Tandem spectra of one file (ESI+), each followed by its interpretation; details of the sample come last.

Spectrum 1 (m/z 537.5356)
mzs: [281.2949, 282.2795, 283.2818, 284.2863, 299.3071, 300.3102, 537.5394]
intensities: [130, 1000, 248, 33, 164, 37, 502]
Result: Tentative formulas, best first: C34H69N2O2+ (34% of fragment height). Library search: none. tR 10.4 min.

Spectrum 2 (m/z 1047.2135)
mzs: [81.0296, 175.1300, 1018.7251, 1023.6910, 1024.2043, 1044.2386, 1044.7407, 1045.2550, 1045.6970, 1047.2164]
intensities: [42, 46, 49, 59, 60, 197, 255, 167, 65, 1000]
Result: No confident formula. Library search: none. tR 10.5 min.

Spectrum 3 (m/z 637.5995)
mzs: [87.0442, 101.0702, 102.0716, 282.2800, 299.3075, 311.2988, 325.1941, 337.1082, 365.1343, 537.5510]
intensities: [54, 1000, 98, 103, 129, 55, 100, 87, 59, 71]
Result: Likely inorganic or metal-containing ion. This scan alone may not settle the call. tR 10.5 min.

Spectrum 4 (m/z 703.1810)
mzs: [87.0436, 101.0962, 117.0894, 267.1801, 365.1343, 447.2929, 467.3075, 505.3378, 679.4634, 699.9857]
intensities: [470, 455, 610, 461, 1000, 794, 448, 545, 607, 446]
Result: Low-mass fragments fit 101.0962 C6H13O+, 87.0436 C4H7O2+. No confident formula. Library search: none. tR 10.5 min.

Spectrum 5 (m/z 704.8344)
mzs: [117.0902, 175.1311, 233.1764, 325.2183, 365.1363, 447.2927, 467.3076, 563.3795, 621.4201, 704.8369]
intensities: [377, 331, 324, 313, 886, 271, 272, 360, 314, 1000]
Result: No confident formula. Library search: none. tR 10.5 min.

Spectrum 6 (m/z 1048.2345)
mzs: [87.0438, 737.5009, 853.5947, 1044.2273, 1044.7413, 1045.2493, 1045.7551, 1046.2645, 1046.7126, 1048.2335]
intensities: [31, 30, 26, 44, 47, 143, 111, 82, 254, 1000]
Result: Low-mass fragments fit 87.0438 C4H7O2+. No confident formula. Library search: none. tR 10.5 min.

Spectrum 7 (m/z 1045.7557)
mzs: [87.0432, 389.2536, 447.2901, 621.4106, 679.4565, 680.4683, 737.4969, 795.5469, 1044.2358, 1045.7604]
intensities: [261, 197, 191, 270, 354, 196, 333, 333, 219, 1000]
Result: Low-mass fragments fit 87.0432 C4H7O2+. No confident formula. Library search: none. tR 10.6 min.

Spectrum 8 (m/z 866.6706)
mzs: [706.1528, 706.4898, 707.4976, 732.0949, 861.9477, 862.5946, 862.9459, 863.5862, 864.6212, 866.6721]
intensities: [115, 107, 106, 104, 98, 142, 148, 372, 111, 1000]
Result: Best ion formula, uncertain: C48H93NNaO10+. This ion alone may not settle the call. tR 10.6 min.

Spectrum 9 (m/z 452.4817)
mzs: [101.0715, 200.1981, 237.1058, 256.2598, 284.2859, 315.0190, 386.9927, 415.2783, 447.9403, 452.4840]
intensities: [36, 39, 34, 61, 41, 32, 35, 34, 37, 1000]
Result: Best ion formula, uncertain: C30H62NO+. This scan alone may not settle the call. tR 10.6 min.

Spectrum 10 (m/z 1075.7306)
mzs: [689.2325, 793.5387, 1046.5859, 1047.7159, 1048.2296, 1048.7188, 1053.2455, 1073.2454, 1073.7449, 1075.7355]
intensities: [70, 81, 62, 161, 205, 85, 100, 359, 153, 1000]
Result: Losses from the precursor: HCN to 1048.7188. No confident formula. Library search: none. tR 10.7 min.

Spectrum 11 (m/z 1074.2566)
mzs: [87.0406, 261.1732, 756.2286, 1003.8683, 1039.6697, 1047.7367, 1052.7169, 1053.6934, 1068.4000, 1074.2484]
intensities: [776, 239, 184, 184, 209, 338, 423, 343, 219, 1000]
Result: No confident formula. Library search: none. tR 10.7 min.

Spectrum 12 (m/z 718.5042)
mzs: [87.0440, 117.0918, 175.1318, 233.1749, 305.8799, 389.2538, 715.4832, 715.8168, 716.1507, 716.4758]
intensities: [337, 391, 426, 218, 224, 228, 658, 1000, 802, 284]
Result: Low-mass fragments fit 117.0918 C6H13O2+, 87.0440 C4H7O2+. No confident formula. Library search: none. tR 10.8 min.

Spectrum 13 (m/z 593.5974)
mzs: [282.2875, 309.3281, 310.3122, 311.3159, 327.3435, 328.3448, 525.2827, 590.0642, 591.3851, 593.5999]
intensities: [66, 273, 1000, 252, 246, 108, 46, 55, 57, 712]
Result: Best ion formula, uncertain: C38H77N2O2+. tR 10.9 min.

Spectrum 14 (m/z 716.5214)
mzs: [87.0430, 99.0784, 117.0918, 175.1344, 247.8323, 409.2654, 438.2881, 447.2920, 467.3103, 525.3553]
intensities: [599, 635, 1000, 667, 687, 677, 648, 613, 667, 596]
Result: Low-mass fragments fit 117.0918 C6H13O2+, 87.0430 C4H7O2+. No confident formula. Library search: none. tR 10.9 min.

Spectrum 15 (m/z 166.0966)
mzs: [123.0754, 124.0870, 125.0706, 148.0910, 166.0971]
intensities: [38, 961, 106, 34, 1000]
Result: Losses from the precursor: C2H2O to 124.0870. Best ion formula, uncertain: C8H12N3O+. This scan alone may not settle the call. tR 11.0 min.

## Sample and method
Species: Homo sapiens
Instrument: maXis
Material: feces
Data set: Danone fermentation study
